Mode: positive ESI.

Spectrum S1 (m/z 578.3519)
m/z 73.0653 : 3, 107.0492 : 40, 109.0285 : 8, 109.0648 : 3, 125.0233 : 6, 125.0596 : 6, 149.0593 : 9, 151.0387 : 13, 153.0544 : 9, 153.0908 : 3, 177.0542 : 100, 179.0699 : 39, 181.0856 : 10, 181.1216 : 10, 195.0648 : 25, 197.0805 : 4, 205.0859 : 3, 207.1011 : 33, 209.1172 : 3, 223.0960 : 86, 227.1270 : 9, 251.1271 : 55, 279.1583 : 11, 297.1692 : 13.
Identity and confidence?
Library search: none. Candidate ion formulas, none certain: C32H52NO6S+ 0.10. Fragments with one fitting formula: 125.0596 C7H9O2+, 125.0233 C6H5O3+, 109.0285 C6H5O2+, 107.0492 C7H7O+. Observed at 451 s.

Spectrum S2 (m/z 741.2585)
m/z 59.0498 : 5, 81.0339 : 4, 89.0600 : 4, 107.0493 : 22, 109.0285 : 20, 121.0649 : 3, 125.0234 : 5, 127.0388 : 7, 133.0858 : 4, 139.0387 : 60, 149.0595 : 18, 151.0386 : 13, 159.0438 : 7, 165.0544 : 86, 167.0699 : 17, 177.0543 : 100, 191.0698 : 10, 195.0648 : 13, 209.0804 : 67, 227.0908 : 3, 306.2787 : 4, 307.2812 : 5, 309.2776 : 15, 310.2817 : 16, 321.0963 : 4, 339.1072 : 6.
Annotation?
Best ion formula, uncertain: C34H45O18+. Observed at 467 s.
Fragment ions: m/z 59.0498 C3H7O+; m/z 89.0600 C4H9O2+; m/z 107.0493 C7H7O+; m/z 109.0285 C6H5O2+; m/z 125.0234 C6H5O3+; m/z 127.0388 C6H7O3+; m/z 139.0387 C7H7O3+; m/z 149.0595 C9H9O2+; m/z 151.0386 C8H7O3+; m/z 159.0438 C10H7O2+; m/z 165.0544 C9H9O3+; m/z 167.0699 C9H11O3+; m/z 177.0543 C10H9O3+; m/z 191.0698 C11H11O3+; m/z 195.0648 C10H11O4+; m/z 209.0804 C11H13O4+; m/z 309.2776 C20H37O2+; m/z 321.0963 C16H17O7+; m/z 339.1072 C16H19O8+

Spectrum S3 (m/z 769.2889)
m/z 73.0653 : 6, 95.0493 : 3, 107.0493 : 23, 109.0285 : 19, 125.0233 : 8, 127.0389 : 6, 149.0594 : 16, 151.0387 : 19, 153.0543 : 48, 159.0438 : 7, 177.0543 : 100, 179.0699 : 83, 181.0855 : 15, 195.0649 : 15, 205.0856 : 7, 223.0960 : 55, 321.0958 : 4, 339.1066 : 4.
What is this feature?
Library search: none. Formula: undetermined. Fragments with one fitting formula: 127.0389 C6H7O3+, 125.0233 C6H5O3+, 109.0285 C6H5O2+, 107.0493 C7H7O+, 73.0653 C4H9O+. Observed at 451 s.

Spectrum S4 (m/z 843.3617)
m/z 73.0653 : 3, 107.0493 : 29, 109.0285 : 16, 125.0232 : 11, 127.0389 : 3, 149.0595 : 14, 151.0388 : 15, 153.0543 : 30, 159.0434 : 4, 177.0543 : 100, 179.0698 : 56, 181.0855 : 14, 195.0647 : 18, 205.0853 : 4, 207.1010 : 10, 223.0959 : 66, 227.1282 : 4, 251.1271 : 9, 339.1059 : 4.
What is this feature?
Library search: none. Formula: undetermined. Fragments with one fitting formula: 125.0232 C6H5O3+, 109.0285 C6H5O2+, 107.0493 C7H7O+. Observed at 451 s.

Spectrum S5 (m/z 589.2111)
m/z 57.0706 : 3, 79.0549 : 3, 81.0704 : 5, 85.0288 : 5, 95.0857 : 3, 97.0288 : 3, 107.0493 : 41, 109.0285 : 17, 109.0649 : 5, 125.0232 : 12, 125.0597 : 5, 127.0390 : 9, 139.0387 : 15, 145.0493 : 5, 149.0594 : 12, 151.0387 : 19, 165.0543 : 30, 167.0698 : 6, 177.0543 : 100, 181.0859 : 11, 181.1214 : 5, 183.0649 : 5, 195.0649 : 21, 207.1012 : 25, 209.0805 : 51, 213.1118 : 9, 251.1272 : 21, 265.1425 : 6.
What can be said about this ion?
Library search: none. Candidate ion formulas, none certain: C26H37O15+ 0.67; C24H38NaO15+ 0.12. Top candidate: [M+H]+ of C26H36O15. If C26H37O15+: peaks explained: 265.1425 C15H21O4+, 251.1272 C14H19O4+, 213.1118 C11H17O4+, 209.0805 C11H13O4+, 207.1012 C12H15O3+, 195.0649 C10H11O4+, 183.0649 C9H11O4+, 181.1214 C11H17O2+, 181.0859 C10H13O3+, 177.0543 C10H9O3+, 167.0698 C9H11O3+, 165.0543 C9H9O3+, 151.0387 C8H7O3+, 149.0594 C9H9O2+, 145.0493 C6H9O4+, 139.0387 C7H7O3+, 127.0390 C6H7O3+, 125.0597 C7H9O2+, 125.0232 C6H5O3+, 109.0649 C7H9O+, 109.0285 C6H5O2+, 107.0493 C7H7O+, 85.0288 C4H5O2+, 81.0704 C6H9+. Observed at 448 s.

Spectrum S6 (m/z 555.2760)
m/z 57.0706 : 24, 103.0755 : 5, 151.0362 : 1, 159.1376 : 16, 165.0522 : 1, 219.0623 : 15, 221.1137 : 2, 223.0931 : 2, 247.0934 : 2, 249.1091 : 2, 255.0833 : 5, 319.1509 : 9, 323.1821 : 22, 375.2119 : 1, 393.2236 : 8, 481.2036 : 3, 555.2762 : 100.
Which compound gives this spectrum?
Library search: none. Candidate ion formulas, none certain: C26H44NaO11+ 0.17. Losses from the precursor: C6H10O5 to 393.2236. Fragments with one fitting formula: 103.0755 C5H11O2+, 57.0706 C4H9+. Observed at 451 s.

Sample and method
Sample origin: Catharanthus roseus
Mass spectrometer: Orbitrap Fusion
Material: flower
Setting: botanical garden, adult live plants
Dataset: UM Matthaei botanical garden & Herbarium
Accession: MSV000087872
